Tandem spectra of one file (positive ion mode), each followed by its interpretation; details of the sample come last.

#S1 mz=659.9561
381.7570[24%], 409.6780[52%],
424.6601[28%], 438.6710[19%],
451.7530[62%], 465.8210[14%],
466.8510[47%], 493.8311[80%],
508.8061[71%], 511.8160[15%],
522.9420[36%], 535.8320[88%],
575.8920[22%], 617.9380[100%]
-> Reads as inorganic or metal-containing ion. Confidence 0.65. Retention time: 2525 s.

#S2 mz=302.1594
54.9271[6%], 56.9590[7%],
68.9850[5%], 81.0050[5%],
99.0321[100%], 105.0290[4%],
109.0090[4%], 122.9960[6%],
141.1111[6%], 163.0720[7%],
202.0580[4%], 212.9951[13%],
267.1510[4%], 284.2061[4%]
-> Best ion formula, uncertain: C14H24NO6+. This scan alone may not settle the call. Confidence 0.55. Retention time: 2526 s.

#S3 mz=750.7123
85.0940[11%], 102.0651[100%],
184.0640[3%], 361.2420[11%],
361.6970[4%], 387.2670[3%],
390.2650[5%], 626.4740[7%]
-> Best ion formula, uncertain: C51H92NO2+. Some main peaks are unassigned, so the spectrum may be mixed. Retention time: 2526 s.

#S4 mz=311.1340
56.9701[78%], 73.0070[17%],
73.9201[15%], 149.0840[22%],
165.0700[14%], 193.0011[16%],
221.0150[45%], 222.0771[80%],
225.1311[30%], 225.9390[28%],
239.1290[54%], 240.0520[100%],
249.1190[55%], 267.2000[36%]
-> Reads as siloxane background ion. This scan alone may not settle the call. Confidence 0.93. Retention time: 2525 s.

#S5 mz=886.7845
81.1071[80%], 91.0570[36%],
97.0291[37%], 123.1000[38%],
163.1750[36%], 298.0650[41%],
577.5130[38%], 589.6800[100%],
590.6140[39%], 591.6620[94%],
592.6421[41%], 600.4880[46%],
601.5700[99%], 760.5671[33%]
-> Best ion formula, uncertain: C56H104NO6+. Some main peaks are unassigned, so the spectrum may be mixed. Retention time: 2524 s.

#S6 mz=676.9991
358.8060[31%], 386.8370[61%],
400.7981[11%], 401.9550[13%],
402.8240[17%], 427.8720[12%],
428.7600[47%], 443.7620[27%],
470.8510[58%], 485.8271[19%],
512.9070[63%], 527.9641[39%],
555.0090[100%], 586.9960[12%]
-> Reads as inorganic or metal-containing ion. Confidence 0.65. Retention time: 2525 s.

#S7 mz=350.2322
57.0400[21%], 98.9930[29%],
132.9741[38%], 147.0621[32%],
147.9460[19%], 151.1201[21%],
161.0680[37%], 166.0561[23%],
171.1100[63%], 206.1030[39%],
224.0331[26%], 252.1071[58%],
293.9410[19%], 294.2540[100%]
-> Best ion formula, uncertain: C20H32NO4+. Some main peaks are unassigned, so the spectrum may be mixed. Retention time: 2525 s.

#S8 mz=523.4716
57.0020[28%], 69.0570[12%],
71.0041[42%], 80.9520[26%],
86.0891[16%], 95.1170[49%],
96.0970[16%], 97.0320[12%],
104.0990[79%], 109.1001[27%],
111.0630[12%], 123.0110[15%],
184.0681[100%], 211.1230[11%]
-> Composition C33H63O4+; not identified further. This scan alone may not settle the call. Some main peaks are unassigned, so the spectrum may be mixed. Retention time: 2524 s.

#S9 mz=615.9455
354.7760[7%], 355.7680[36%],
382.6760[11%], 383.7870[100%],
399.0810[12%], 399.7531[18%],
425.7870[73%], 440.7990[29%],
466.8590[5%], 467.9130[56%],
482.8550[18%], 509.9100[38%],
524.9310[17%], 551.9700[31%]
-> Reads as inorganic or metal-containing ion. Confidence 0.65. Retention time: 2526 s.

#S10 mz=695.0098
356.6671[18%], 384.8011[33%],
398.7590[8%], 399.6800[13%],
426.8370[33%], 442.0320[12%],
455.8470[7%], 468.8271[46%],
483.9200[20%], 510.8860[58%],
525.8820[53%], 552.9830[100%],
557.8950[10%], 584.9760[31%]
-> Reads as inorganic or metal-containing ion. Confidence 0.65. Retention time: 2525 s.

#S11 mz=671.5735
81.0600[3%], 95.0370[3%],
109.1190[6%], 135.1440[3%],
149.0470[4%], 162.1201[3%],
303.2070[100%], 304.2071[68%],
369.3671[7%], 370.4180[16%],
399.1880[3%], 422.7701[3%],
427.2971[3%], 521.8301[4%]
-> A weak lead: CE 18:2, C45H76O2, [M+Na]+. This scan alone may not settle the call. Confidence 0.54. Retention time: 2524 s.

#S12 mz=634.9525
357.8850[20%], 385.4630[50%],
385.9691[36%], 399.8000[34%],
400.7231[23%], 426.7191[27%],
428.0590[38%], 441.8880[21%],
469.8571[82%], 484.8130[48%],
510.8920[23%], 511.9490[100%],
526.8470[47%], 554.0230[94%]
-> Reads as inorganic or metal-containing ion. Confidence 0.65. Retention time: 2524 s.

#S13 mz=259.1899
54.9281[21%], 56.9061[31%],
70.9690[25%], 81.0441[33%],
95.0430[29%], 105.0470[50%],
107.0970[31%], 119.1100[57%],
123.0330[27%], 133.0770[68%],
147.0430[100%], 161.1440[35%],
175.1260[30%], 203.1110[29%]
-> No formula scored well. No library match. Retention time: 2525 s.

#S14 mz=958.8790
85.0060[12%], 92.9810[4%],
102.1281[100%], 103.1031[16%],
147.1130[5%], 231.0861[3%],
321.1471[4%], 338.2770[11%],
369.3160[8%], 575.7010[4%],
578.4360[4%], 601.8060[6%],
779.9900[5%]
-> Best ion formula, uncertain: C61H116NO6+. Likely class: Glycerolipids. Confidence 0.88. Retention time: 2524 s.

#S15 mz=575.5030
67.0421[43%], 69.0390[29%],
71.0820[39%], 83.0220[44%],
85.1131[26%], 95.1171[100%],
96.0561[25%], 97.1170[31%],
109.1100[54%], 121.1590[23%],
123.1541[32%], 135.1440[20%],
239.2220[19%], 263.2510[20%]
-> Composition C37H67O4+; not identified further. This scan alone may not settle the call. Some main peaks are unassigned, so the spectrum may be mixed. Retention time: 2525 s.

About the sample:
Source: Homo sapiens
Acquired on: Orbitrap Eclipse
Study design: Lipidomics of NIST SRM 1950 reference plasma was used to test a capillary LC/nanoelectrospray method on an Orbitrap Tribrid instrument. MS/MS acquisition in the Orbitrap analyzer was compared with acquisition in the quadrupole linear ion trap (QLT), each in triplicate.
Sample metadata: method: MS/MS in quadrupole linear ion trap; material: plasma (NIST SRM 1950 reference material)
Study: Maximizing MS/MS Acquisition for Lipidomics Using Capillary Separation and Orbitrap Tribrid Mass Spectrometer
